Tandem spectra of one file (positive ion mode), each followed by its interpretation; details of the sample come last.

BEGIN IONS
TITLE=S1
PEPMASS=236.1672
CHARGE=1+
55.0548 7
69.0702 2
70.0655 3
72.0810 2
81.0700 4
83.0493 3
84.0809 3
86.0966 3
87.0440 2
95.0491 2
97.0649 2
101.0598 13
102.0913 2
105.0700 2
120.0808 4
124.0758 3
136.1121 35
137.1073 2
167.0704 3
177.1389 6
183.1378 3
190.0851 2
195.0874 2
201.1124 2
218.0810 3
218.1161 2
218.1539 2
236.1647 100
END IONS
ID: Formula candidates: C11H26NO2S+ 0.68. If right, neutral C11H25NO2S, [M+H]+. Assuming C11H26NO2S+: fragments: 136.1121 C9H14N+, 105.0700 C8H9+, 102.0913 C5H12NO+, 101.0598 C5H9O2+, 97.0649 C6H9O+, 95.0491 C6H7O+, 87.0440 C4H7O2+, 86.0966 C5H12N+, 84.0809 C5H10N+, 83.0493 C5H7O+, 81.0700 C6H9+, 72.0810 C4H10N+, 70.0655 C4H8N+, 69.0702 C5H9+, 55.0548 C4H7+. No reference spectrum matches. tR 1.7 min.

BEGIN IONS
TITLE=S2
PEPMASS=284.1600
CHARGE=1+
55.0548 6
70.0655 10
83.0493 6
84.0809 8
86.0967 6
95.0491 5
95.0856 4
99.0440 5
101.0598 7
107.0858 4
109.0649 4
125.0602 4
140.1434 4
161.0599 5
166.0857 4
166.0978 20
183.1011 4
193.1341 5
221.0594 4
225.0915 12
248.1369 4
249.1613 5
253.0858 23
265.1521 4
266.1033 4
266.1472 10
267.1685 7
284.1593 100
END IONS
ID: Fragments with one fitting formula: 140.1434 C9H18N+, 107.0858 C8H11+, 95.0856 C7H11+, 86.0967 C5H12N+, 84.0809 C5H10N+, 70.0655 C4H8N+, 55.0548 C4H7+. Possible markers: 86.0967 (leucine or isoleucine immonium), 84.0809 (lysine or pipecolate immonium), 70.0655 (proline immonium). No formula scored well. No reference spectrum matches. tR 1.7 min.

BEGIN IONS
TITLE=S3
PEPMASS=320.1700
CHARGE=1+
70.0655 18 C4H8N+
72.0811 11 C4H10N+
84.0446 9 C4H6NO+
84.0809 16 C5H10N+
85.0285 11 C4H5O2+
86.0966 27 C5H12N+
95.0856 13 C7H11+
96.0444 8 C5H6NO+
97.0285 9 C5H5O2+
101.0598 10 C5H9O2+
116.0707 14 C5H10NO2+
120.0808 9 C8H10N+
127.0388 10 C6H7O3+ loss of C8H19NO4
140.1070 27 C8H14NO+ loss of C6H12O6
142.0498 9 C6H8NO3+ loss of C8H18O4
143.1179 31
150.0582 9
158.1177 100 C8H16NO2+ loss of C6H10O5
159.1115 11
160.0755 8 C10H10NO+ loss of C4H16O6
160.1166 11
176.0704 11 C10H10NO2+ loss of C4H16O5
188.0552 16 C7H10NO5+ loss of C7H16O2
219.1129 12
249.1479 9
267.1587 10
284.1494 8 C14H22NO5+ loss of 2 H2O
303.1343 9
END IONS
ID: Tentative composition C14H26NO7+. tR 1.8 min.

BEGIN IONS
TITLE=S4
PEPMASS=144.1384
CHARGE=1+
55.0548 15 C4H7+ loss of C4H11NO
56.0500 6 C3H6N+ loss of C5H12O
56.9653 8
57.0340 21 C3H5O+ loss of C5H13N
57.0704 9 C4H9+ loss of C4H9NO
58.0656 8 C3H8N+ loss of C5H10O
67.0546 25 C5H7+ loss of C3H11NO
69.0702 36 C5H9+ loss of C3H9NO
70.0655 28 C4H8N+ loss of C4H10O
71.0495 22 C4H7O+ loss of C4H11N
73.0650 6 C4H9O+ loss of C4H9N
79.0181 17
81.0701 12 C6H9+ loss of C2H9NO
83.0856 18 C6H11+ loss of C2H7NO
84.0809 7 C5H10N+ loss of C3H8O
84.9598 81
85.0649 13 C5H9O+ loss of C3H9N
88.0232 13
97.1012 7 C7H13+ loss of CH5NO
102.9703 19
107.0855 9
109.1012 43 C8H13+ loss of H2O + NH3
120.9807 9
121.9661 20
122.0192 42
126.1277 60 C8H16N+ loss of H2O
127.0754 12
144.1383 100 C8H18NO+ (precursor)
END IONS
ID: Ion C8H18NO+, likely [M+H]+ of C8H17NO; structure open. tR 1.8 min.

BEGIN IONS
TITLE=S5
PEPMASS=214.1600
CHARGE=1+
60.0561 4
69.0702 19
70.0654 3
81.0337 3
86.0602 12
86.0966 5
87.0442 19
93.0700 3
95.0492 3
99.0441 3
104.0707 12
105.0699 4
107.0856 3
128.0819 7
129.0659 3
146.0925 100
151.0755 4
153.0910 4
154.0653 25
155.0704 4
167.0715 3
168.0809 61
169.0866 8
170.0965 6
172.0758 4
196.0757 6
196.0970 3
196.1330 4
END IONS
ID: Fragments with one fitting formula: 170.0965 C12H12N+, 69.0702 C5H9+. No formula scored well. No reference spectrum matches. tR 1.9 min.

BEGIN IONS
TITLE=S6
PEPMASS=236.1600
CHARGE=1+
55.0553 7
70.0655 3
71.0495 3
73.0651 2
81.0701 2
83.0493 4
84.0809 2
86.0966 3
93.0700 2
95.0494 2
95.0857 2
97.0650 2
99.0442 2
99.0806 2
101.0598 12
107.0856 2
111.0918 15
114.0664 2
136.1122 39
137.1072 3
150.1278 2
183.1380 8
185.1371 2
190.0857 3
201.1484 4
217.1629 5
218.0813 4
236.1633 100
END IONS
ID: Fragments with one fitting formula: 86.0966 C5H12N+, 84.0809 C5H10N+, 70.0655 C4H8N+, 55.0553 C4H7+. No formula scored well. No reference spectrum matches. tR 1.9 min.

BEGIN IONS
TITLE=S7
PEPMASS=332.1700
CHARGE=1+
69.0337 3
70.0655 16 C4H8N+
72.0811 31 C4H10N+
74.0603 11 C3H8NO+
84.0445 5 C4H6NO+
84.0809 7 C5H10N+
86.0966 22 C5H12N+
100.0394 40 C4H6NO2+
116.0707 8 C5H10NO2+
118.0499 16 C4H8NO3+
125.0961 4
128.1070 10 C7H14NO+
132.1020 5 C6H14NO2+
143.1066 4 C8H15O2+ loss of C7H11NO5
144.0807 11 C10H10N+ loss of C5H16O7
146.0448 100 C5H8NO4+ loss of C10H18O3
167.0711 3
173.1286 21
187.1449 7
188.0706 5
201.1234 18
215.1392 5
233.1495 11
240.1595 7 C13H22NO3+ loss of C2H4O4
250.1438 13 C14H20NO3+ loss of CH6O4
268.1540 5 C14H22NO4+ loss of CH2O2 + H2O
286.1101 3
286.1645 19 C14H24NO5+ loss of CH2O2
END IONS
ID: Ion C15H26NO7+, likely [M+H]+ of C15H25NO7; structure open. tR 1.9 min.

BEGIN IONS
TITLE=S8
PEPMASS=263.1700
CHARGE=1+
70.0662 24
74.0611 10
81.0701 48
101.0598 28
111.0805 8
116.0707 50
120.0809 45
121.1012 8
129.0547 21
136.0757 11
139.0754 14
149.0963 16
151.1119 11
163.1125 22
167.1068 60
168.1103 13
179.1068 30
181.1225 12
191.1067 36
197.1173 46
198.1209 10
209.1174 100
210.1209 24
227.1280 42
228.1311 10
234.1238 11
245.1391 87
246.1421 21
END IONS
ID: Fragments with one fitting formula: 116.0707 C5H10NO2+. No formula scored well. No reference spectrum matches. tR 1.9 min.

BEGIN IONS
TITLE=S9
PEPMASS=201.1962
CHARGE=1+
67.0546 4 C5H7+ loss of C6H18N2O
69.0702 6 C5H9+ loss of C6H16N2O
71.0495 11 C4H7O+ loss of C7H18N2
71.0858 9 C5H11+ loss of C6H14N2O
73.0651 7 C4H9O+ loss of C7H16N2
81.0701 6 C6H9+ loss of C5H16N2O
85.0650 3
86.0966 100 C5H12N+ loss of C6H13NO
91.0542 3
93.0700 9 C7H9+ loss of C4H16N2O
95.0856 16 C7H11+ loss of C4H14N2O
97.0649 17 C6H9O+ loss of C5H16N2
99.0805 24 C6H11O+ loss of C5H14N2
103.1230 9 C5H15N2+ loss of C6H10O
105.0699 17 C8H9+ loss of C3H16N2O
106.0733 4
109.1013 6 C8H13+ loss of C3H12N2O
119.0856 20
128.1070 4 C7H14NO+ loss of C4H11N
137.0962 22
137.1324 3
147.0806 3
165.0912 7
183.1019 3
183.1372 7
184.1334 22
184.1696 38 C11H22NO+ loss of NH3
201.1961 60 C11H25N2O+ (precursor)
END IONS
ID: Tentative composition C11H25N2O+. This ion alone may not settle the call. tR 2.0 min.

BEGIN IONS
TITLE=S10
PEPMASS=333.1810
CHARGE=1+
55.0548 3 C4H7+
69.0338 2 C4H5O+
70.0655 3 C4H8N+
72.0811 3 C4H10N+
81.0337 2 C5H5O+
84.0809 3 C5H10N+
86.0966 9 C5H12N+
87.0553 2 C3H7N2O+
95.0856 2 C7H11+
99.0442 2 C5H7O2+
101.0599 3 C5H9O2+
116.0706 2 C5H10NO2+
123.0443 2 C7H7O2+
130.0652 3 C9H8N+
133.0759 4 C8H9N2+
137.0598 2 C8H9O2+ loss of C10H16N2O2
144.0808 2 C10H10N+ loss of C8H15NO4
167.0704 2 C9H11O3+ loss of C9H14N2O
173.1287 17 C8H17N2O2+ loss of C10H8O2
174.1324 3
188.0706 3 C11H10NO2+ loss of C7H15NO2
201.1236 3 C9H17N2O3+ loss of C9H8O
223.0750 2 C15H11O2+ loss of C3H14N2O2
224.1068 2 C15H14NO+ loss of C3H11NO3
233.1286 16 C13H17N2O2+ loss of C5H8O2
315.1330 2
316.1180 2
333.1807 100 C18H25N2O4+ (precursor)
END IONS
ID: Tentative composition C18H25N2O4+. This ion alone may not settle the call. tR 2.1 min.

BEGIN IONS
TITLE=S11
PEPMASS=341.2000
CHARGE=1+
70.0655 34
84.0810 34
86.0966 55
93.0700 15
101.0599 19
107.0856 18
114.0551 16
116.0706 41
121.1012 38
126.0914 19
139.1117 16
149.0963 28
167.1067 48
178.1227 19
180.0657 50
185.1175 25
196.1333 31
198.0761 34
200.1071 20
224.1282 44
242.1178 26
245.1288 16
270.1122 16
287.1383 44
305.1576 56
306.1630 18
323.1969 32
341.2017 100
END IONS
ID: Fragments with one fitting formula: 116.0706 C5H10NO2+, 114.0551 C5H8NO2+, 107.0856 C8H11+, 93.0700 C7H9+, 86.0966 C5H12N+, 84.0810 C5H10N+, 70.0655 C4H8N+. Possible markers: 86.0966 (leucine or isoleucine immonium), 84.0810 (lysine or pipecolate immonium), 70.0655 (proline immonium). No formula scored well. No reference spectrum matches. tR 2.2 min.

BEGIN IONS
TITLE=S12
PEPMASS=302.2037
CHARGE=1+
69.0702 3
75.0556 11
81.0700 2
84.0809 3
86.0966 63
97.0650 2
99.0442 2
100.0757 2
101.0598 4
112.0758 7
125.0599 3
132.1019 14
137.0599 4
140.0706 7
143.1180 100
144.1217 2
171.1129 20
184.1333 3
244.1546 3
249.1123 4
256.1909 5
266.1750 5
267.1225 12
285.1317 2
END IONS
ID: Fragments with one fitting formula: 86.0966 C5H12N+, 75.0556 C2H7N2O+. Possible markers: 86.0966 (leucine or isoleucine immonium). No formula scored well. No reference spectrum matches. tR 2.2 min.

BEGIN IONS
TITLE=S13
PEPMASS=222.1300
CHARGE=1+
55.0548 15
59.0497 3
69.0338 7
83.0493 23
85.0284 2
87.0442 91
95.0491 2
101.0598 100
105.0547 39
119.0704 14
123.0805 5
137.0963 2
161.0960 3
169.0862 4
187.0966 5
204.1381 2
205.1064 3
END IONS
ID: Fragments with one fitting formula: 55.0548 C4H7+. No formula scored well. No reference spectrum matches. tR 2.2 min.

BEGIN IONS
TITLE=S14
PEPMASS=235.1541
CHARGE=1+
55.0184 3
55.0548 37 C4H7+ loss of C7H16O5
57.0340 5 C3H5O+ loss of C8H18O4
67.0546 9 C5H7+ loss of C6H16O5
69.0339 7 C4H5O+ loss of C7H18O4
69.0702 8 C5H9+ loss of C6H14O5
79.0545 21 C6H7+ loss of C5H16O5
81.0701 13 C6H9+ loss of C5H14O5
83.0493 4
83.0857 32 C6H11+ loss of C5H12O5
97.1012 100 C7H13+ loss of C4H10O5
98.1045 2
107.0856 31 C8H11+ loss of C3H12O5
125.0961 99
126.0994 3
143.1068 25 C8H15O2+ loss of C3H8O3
217.1436 41 C11H21O4+ loss of H2O
218.1539 5
END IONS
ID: Tentatively the lipid MG 8:0;O (C11H22O5, [M+H]+). tR 2.2 min.

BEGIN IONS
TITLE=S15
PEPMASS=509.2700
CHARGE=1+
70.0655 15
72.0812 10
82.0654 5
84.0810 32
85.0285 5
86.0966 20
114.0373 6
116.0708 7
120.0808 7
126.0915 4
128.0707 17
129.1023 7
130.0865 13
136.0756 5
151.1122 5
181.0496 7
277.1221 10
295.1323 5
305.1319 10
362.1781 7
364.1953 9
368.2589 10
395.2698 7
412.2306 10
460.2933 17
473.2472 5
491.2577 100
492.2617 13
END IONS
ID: Losses from the precursor: H2O to 491.2577. Fragments with one fitting formula: 120.0808 C8H10N+, 116.0708 C5H10NO2+, 86.0966 C5H12N+, 84.0810 C5H10N+, 82.0654 C5H8N+, 72.0812 C4H10N+, 70.0655 C4H8N+. Possible markers: 86.0966 (leucine or isoleucine immonium), 84.0810 (lysine or pipecolate immonium). Formula candidates: C26H41N2O6S+ 0.11. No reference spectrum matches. tR 2.3 min.

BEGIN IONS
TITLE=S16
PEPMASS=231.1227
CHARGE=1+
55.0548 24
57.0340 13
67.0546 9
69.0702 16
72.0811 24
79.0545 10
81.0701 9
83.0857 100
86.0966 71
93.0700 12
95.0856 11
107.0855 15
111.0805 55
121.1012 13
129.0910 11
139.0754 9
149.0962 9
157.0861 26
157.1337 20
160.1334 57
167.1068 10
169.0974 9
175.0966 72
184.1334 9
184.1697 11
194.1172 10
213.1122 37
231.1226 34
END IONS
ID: Losses from the precursor: H2O to 213.1122, C6H10O5 to 69.0702. Fragments with one fitting formula: 107.0855 C8H11+, 95.0856 C7H11+, 93.0700 C7H9+, 86.0966 C5H12N+, 83.0857 C6H11+, 81.0701 C6H9+, 79.0545 C6H7+, 72.0811 C4H10N+, 69.0702 C5H9+, 67.0546 C5H7+, 57.0340 C3H5O+, 55.0548 C4H7+. Possible markers: 86.0966 (leucine or isoleucine immonium). No formula scored well. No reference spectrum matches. tR 2.3 min.

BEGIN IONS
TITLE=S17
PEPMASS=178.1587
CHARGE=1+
58.0656 5 C3H8N+ loss of C9H12
81.0701 1 C6H9+ loss of C6H11N
91.0542 5 C7H7+ loss of C5H13N
93.0573 1
93.0699 1 C7H9+ loss of C5H11N
95.0492 1
95.0856 1 C7H11+ loss of C5H9N
105.0699 2 C8H9+ loss of C4H11N
107.0490 1
107.0855 2 C8H11+ loss of C4H9N
108.0807 1 C7H10N+ loss of C5H10
119.0492 11
119.0855 5 C9H11+ loss of C3H9N
121.0647 1
121.0884 1
121.1011 1
131.0854 1
132.0806 3
133.1012 7 C10H13+ loss of C2H7N
135.0806 1
137.0959 1
147.0442 2
150.0911 2
150.1277 5 C10H16N+ loss of C2H4
151.1118 2
161.0598 2
161.0962 3
178.1590 100 C12H20N+ (precursor)
END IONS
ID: Ion C12H20N+, likely [M+H]+ of C12H19N; structure open. tR 2.3 min.

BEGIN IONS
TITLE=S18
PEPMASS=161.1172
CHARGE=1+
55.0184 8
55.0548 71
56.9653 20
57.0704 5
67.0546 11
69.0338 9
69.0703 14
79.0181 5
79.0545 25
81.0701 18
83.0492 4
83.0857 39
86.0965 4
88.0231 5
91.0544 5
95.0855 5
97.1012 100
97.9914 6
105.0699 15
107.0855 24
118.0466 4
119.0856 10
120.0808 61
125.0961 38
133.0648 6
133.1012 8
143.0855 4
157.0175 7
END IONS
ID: Losses from the precursor: 3 H2O to 107.0855, CH2O2 + H2O to 97.1012. Fragments with one fitting formula: 97.1012 C7H13+, 83.0857 C6H11+, 69.0703 C5H9+, 57.0704 C4H9+, 55.0548 C4H7+. No formula scored well. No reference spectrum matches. tR 2.4 min.

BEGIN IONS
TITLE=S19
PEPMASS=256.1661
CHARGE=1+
55.0547 2 C4H7+
81.0701 2 C6H9+ loss of C6H13N3O3
84.0809 2 C5H10N+ loss of C7H12N2O3
86.0966 2 C5H12N+ loss of C7H10N2O3
95.0492 4 C6H7O+ loss of C6H15N3O2
95.0855 2 C7H11+ loss of C5H11N3O3
99.0441 6 C5H7O2+ loss of C7H15N3O
107.0491 3 C7H7O+ loss of C5H15N3O2
109.0648 3 C7H9O+ loss of C5H13N3O2
111.0804 2 C7H11O+ loss of C5H11N3O2
114.1277 15 C7H16N+ loss of C5H6N2O3
123.0804 3 C8H11O+ loss of C4H11N3O2
126.0662 7 C5H8N3O+ loss of C7H14O2
127.0753 2 C7H11O2+ loss of C5H11N3O
137.0960 3 C9H13O+ loss of C3H9N3O2
144.0810 2 C10H10N+ loss of C2H12N2O3
144.1018 2 C7H14NO2+ loss of C5H8N2O
153.0910 2 C9H13O2+ loss of C3H9N3O
158.1176 2 C8H16NO2+ loss of C4H6N2O
184.1445 38 C9H18N3O+ loss of C3H4O2
210.1609 4 C11H20N3O+ loss of CH2O2
215.0364 8
221.1178 2
233.0472 4
237.1457 2
238.1539 7 C12H20N3O2+ loss of H2O
239.1276 2
256.1655 100 C12H22N3O3+ (precursor)
END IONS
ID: Tentative composition C12H22N3O3+. A better scan would help confirm this. tR 2.4 min.

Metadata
Sample origin: Homo sapiens
Mass spectrometer: Q Exactive
Preparation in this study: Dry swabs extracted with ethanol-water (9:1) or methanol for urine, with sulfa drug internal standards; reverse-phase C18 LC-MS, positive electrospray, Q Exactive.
Clinical group: healthy
Extract: ethanol-water (9:1)
Material: feces
Method: C18 positive ESI, Q Exactive
Study: Amerindians UrbanizationGradient
